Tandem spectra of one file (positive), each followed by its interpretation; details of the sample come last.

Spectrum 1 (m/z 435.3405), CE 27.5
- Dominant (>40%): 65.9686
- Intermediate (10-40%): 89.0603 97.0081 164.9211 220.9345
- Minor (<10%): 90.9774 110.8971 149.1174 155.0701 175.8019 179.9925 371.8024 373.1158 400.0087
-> Fragments with one fitting formula: 149.1174 C7H17O3+, 89.0603 C4H9O2+. No confident formula. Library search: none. It comes off at 235 s.

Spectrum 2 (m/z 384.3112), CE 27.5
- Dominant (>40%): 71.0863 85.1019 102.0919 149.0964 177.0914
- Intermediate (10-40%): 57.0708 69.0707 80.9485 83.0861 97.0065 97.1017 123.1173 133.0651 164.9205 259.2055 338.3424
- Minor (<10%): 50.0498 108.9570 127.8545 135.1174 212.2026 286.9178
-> Tentative composition C22H42NO4+. Estimated probability 0.82. It comes off at 235 s.
Peak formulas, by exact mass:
- m/z 57.0708 C4H9+
- m/z 69.0707 C5H9+
- m/z 71.0863 C5H11+
- m/z 83.0861 C6H11+
- m/z 85.1019 C6H13+
- m/z 97.1017 C7H13+
- m/z 123.1173 C9H15+
- m/z 133.0651 C9H9O+
- m/z 135.1174 C10H15+
- m/z 149.0964 C10H13O+
- m/z 177.0914 C11H13O2+
- m/z 212.2026 C13H26NO+ (loss of C9H16O3)

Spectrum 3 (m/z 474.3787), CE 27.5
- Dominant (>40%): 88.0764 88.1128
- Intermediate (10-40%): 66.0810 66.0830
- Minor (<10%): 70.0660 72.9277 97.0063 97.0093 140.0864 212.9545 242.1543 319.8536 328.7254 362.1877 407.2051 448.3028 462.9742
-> Tentative composition C24H53NNaO6+. This ion alone may not settle the call. Estimated probability 0.58. It comes off at 235 s.
Peak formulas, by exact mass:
- m/z 70.0660 C4H8N+
- m/z 88.0764 C4H10NO+
- m/z 88.1128 C5H14N+

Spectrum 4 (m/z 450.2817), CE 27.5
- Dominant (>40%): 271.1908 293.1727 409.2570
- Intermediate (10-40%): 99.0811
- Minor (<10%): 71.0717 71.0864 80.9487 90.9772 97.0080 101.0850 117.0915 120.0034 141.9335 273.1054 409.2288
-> Fragments with one fitting formula: 117.0915 C6H13O2+, 99.0811 C6H11O+, 71.0864 C5H11+. Candidate ion formulas, none certain: C20H40N3O8+ (score 0.28, explains 72%). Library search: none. It comes off at 236 s.

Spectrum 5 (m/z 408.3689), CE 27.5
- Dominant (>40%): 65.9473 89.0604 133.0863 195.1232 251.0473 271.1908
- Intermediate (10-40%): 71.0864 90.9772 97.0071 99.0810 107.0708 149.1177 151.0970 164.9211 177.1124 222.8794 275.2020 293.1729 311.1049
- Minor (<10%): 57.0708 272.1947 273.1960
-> Tentative composition C22H50NO5+. Estimated probability 0.64. It comes off at 237 s.
Peak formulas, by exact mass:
- m/z 57.0708 C4H9+
- m/z 71.0864 C5H11+
- m/z 99.0810 C6H11O+
- m/z 107.0708 C4H11O3+
- m/z 149.1177 C7H17O3+
- m/z 151.0970 C6H15O4+
- m/z 195.1232 C8H19O5+
Ranked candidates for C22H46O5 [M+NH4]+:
- 2-[2-[2-(2-tetradecoxyethoxy)ethoxy]ethoxy]ethanol, CCCCCCCCCCCCCCOCCOCCOCCOCCO 0.39
- CCCCCCCCCCCCC(C)OCCOCCOCCOCCO (in silico) 0.03
- not listed 0.58

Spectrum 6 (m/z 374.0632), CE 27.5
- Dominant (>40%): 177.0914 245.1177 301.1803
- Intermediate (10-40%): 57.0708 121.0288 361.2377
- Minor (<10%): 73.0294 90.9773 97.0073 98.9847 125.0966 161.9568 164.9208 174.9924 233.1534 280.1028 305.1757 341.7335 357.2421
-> Likely inorganic or metal-containing ion. This scan alone may not settle the call. Estimated probability 0.78. It comes off at 238 s.

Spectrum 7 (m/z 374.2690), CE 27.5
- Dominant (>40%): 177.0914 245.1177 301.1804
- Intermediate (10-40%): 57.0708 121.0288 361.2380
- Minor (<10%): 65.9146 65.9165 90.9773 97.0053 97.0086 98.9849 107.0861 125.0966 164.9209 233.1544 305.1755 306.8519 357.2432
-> C23H36NO3+; most likely C23H32O3 as [M+NH4]+. No structure assigned. Estimated probability 0.71. It comes off at 239 s.
Peak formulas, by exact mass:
- m/z 57.0708 C4H9+
- m/z 121.0288 C7H5O2+
- m/z 125.0966 C8H13O+
- m/z 177.0914 C11H13O2+ (loss of C12H23NO)
- m/z 245.1177 C15H17O3+ (loss of C8H19N)
- m/z 301.1804 C19H25O3+ (loss of C4H11N)

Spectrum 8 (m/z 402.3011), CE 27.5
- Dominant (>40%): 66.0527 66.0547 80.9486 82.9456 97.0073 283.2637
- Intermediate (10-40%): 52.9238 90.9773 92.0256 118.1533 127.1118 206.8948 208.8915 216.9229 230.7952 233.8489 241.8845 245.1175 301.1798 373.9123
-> Tentative composition C25H40NO3+. Some main peaks are unassigned, so the spectrum may be mixed. It comes off at 239 s.

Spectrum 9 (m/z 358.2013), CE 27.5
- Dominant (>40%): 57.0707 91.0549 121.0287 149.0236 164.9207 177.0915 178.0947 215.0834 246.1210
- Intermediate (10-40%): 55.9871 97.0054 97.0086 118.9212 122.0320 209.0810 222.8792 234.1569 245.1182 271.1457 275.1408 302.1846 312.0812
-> Tentative composition C21H28NO4+. Some main peaks are unassigned, so the spectrum may be mixed. It comes off at 239 s.

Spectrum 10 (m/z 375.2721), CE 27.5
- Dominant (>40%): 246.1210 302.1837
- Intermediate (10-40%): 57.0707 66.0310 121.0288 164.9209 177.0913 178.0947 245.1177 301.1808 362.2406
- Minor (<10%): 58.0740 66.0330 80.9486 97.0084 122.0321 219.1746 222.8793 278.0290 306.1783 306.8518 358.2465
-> Tentative composition C23H36NO3+. The selected precursor is its M+1 isotope peak. It comes off at 240 s.

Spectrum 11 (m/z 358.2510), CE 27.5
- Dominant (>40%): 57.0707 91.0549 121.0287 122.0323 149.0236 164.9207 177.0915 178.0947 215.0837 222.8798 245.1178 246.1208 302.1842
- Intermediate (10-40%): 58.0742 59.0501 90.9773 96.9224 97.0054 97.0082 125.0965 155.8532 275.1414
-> Fragments with one fitting formula: 149.0236 C8H5O3+, 125.0965 C8H13O+, 91.0549 C7H7+. No confident formula. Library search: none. The spectrum may be mixed. It comes off at 241 s.

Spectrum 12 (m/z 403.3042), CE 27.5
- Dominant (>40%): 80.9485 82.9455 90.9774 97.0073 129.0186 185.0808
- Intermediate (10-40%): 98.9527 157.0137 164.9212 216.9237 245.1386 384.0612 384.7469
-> Tentative composition C25H40NO3+. The selected precursor is its M+1 isotope peak. It comes off at 242 s.

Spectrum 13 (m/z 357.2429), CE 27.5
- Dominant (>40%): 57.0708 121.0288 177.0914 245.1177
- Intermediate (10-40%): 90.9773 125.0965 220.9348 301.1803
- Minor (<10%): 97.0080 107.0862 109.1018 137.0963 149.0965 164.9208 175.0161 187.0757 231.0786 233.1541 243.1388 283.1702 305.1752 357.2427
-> Tentative composition C23H33O3+. Estimated probability 0.51. It comes off at 243 s.
Peak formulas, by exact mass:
- m/z 57.0708 C4H9+
- m/z 121.0288 C7H5O2+
- m/z 125.0965 C8H13O+
- m/z 177.0914 C11H13O2+ (loss of C12H20O)
- m/z 233.1541 C15H21O2+ (loss of C8H12O)
- m/z 245.1177 C15H17O3+ (loss of C8H16)
- m/z 301.1803 C19H25O3+ (loss of C4H8)
- m/z 357.2427 precursor

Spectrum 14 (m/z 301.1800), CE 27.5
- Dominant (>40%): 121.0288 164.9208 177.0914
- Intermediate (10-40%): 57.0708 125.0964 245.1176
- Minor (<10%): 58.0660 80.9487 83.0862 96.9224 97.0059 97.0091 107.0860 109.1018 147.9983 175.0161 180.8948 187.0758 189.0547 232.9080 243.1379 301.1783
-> Fragments with one fitting formula: 125.0964 C8H13O+, 109.1018 C8H13+, 107.0860 C8H11+. No confident formula. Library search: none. The spectrum may be mixed. It comes off at 244 s.

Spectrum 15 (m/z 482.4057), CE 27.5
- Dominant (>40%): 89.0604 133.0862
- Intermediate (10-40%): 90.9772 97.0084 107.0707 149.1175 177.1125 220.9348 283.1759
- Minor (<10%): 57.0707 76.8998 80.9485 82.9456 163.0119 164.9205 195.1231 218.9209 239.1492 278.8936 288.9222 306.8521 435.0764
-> C25H56NO7+; most likely C25H52O7 as [M+NH4]+. No structure assigned. Class: Organooxygen compounds. Estimated probability 0.88. It comes off at 245 s.
Peak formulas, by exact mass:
- m/z 57.0707 C4H9+
- m/z 107.0707 C4H11O3+
- m/z 149.1175 C7H17O3+
- m/z 195.1231 C8H19O5+
- m/z 239.1492 C10H23O6+
- m/z 283.1759 C12H27O7+ (loss of C13H29N)
Ranked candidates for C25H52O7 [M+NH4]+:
- CCCCCCCCCCCCCOCCOCCOCCOCCOCCOCCO 0.27
- CCCCCCCCCCCC(C)OCCOCCOCCOCCOCCOCCO (in silico) 0.08
- not listed 0.65

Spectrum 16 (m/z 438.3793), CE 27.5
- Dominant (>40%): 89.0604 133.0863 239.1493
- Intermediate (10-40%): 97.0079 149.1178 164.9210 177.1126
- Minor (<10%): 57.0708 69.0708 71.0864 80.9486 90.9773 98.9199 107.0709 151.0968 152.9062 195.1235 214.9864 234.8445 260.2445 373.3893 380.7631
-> C23H52NO6+; most likely C23H48O6 as [M+NH4]+. No structure assigned. Estimated probability 0.88. It comes off at 245 s.
Peak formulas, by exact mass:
- m/z 69.0708 C5H9+
- m/z 71.0864 C5H11+
- m/z 107.0709 C4H11O3+
- m/z 149.1178 C7H17O3+
- m/z 151.0968 C6H15O4+
- m/z 195.1235 C8H19O5+
- m/z 239.1493 C10H23O6+ (loss of C13H29N)
Ranked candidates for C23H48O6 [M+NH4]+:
- 2-[2-[2-[2-(2-tridecoxyethoxy)ethoxy]ethoxy]ethoxy]ethanol, CCCCCCCCCCCCCOCCOCCOCCOCCOCCO 0.13
- CCCCCCCCCCCC(C)OCCOCCOCCOCCOCCO (in silico) 0.08
- CCCCCCCC(CCCCC)OCCOCCOCCOCCOCCO 0.03
- not listed 0.76

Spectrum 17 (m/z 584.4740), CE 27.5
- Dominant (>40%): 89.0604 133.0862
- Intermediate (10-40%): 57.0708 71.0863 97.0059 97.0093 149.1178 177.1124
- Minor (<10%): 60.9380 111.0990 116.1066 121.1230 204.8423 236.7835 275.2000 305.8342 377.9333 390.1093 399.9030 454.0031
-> C30H66NO9+; most likely C30H62O9 as [M+NH4]+. No structure assigned. This scan alone may not settle the call. Estimated probability 0.75. It comes off at 246 s.
Peak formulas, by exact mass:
- m/z 57.0708 C4H9+
- m/z 71.0863 C5H11+
- m/z 89.0604 C4H9O2+
- m/z 133.0862 C6H13O3+
- m/z 149.1178 C7H17O3+
- m/z 177.1124 C8H17O4+
Ranked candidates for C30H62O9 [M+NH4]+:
- CCCCCCCCCCCCCCOCCOCCOCCOCCOCCOCCOCCOCCO 0.31
- CCCCCCCOCCOCCOCCOCCOCCOCCOCCOCCOCCCCCCC 0.11
- CCCCCCCCOCCOCCOCCOCCOCCOCCOCCOCCOCCCCCC 0.03
- not listed 0.55

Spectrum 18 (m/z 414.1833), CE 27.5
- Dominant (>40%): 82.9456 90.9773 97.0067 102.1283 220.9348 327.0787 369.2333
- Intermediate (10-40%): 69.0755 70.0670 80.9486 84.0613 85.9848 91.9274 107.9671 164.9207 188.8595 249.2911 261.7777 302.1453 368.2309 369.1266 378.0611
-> Mass differences fit C2H7N to 369.1266. Fragments with one fitting formula: 102.1283 C6H16N+. No confident formula. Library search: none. It comes off at 246 s.

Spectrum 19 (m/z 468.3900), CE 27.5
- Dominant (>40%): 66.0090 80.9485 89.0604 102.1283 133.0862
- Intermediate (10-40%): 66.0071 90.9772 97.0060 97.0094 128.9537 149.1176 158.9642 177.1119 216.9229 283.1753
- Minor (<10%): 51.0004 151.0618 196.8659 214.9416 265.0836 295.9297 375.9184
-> Tentative composition C24H54NO7+. Estimated probability 0.58. It comes off at 246 s.
Peak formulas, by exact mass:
- m/z 149.1176 C7H17O3+
- m/z 283.1753 C12H27O7+ (loss of C12H27N)

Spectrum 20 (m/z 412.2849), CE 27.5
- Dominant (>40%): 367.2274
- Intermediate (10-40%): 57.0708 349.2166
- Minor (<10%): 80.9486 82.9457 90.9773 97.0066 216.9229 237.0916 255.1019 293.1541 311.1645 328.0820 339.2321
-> Mass differences fit C2H7N to 367.2274. Candidate ion formulas, none certain: C26H38NO3+ (score 0.91, explains 51%). Top candidate: [M+H]+ of C26H37NO3. Under C26H38NO3+: peaks explained: 367.2274 C24H31O3+, 349.2166 C24H29O2+, 311.1645 C20H23O3+, 255.1019 C16H15O3+, 57.0708 C4H9+. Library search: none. It comes off at 247 s.

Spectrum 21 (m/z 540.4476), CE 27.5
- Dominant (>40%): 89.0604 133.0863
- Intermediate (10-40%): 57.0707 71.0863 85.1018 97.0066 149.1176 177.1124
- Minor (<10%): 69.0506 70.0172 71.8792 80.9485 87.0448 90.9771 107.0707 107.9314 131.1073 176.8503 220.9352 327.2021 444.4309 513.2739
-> Tentatively CCCCCCCCCCCCCCOCCOCCOCCOCCOCCOCCOCCO or a related isomer (C28H58O8, [M+NH4]+). Class: Organooxygen compounds. Estimated probability 0.51. It comes off at 248 s.
Peak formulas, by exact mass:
- m/z 57.0707 C4H9+
- m/z 71.0863 C5H11+
- m/z 85.1018 C6H13+
- m/z 87.0448 C4H7O2+
- m/z 107.0707 C4H11O3+
- m/z 131.1073 C7H15O2+
- m/z 149.1176 C7H17O3+
- m/z 327.2021 C14H31O8+
Ranked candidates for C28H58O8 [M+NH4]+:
- CCCCCCCCCCCCCCOCCOCCOCCOCCOCCOCCOCCO 0.51
- not listed 0.49

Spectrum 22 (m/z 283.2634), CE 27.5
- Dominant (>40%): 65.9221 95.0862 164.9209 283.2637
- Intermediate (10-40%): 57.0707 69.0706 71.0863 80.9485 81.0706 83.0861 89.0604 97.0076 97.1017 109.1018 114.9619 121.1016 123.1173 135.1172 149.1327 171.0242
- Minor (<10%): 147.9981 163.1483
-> C18H35O2+; most likely C18H34O2 as [M+H]+. No structure assigned. Estimated probability 0.89. It comes off at 248 s.
Peak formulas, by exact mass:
- m/z 57.0707 C4H9+
- m/z 69.0706 C5H9+
- m/z 71.0863 C5H11+
- m/z 81.0706 C6H9+
- m/z 83.0861 C6H11+
- m/z 95.0862 C7H11+ (loss of C11H24O2)
- m/z 97.1017 C7H13+ (loss of C11H22O2)
- m/z 109.1018 C8H13+ (loss of C10H22O2)
- m/z 121.1016 C9H13+ (loss of C9H22O2)
- m/z 123.1173 C9H15+ (loss of C9H20O2)
- m/z 135.1172 C10H15+ (loss of C8H20O2)
- m/z 149.1327 C11H17+ (loss of C7H18O2)
- m/z 283.2637 precursor

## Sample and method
Organism or sample type: Homo sapiens
Mass spectrometer: Thermo Q Exactive Orbitrap
Study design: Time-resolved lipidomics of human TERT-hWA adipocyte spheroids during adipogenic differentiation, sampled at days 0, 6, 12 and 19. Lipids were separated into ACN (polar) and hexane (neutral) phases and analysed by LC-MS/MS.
Sample: strain: TERT-hWA; treatment: adipogenic differentiation cocktail; time: day 6; material: Adipocyte spheroids; extract: hexane phase; method: hexane phase; reversed phase C18; positive mode
Title: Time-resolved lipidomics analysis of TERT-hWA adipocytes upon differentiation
